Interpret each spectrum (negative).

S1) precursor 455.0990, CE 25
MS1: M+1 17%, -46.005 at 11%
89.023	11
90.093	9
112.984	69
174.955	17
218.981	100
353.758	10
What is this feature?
Tentative formulas, best first: C22H20FN4O2S2- 0.25. It comes off at 1.4 min.

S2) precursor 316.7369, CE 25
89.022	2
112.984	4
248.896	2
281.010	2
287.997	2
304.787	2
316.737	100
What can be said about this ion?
Reads as inorganic or metal-containing ion. This scan alone may not settle the call. Confidence 0.78. It comes off at 1.5 min.

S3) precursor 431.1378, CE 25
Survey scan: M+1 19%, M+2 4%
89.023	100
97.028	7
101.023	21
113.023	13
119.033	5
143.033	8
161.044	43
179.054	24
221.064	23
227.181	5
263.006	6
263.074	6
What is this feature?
Best ion formula, uncertain: C15H27O14-. Much of the strong signal is not assigned to this ion. It comes off at 1.5 min.

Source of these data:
Source: Mus musculus
Instrument: Thermo Q Exactive Plus Orbitrap
Time: 16 weeks
Treatment: normal diet
Genotype: wild type
Material: liver
Method: negative mode, reversed phase C18
Sample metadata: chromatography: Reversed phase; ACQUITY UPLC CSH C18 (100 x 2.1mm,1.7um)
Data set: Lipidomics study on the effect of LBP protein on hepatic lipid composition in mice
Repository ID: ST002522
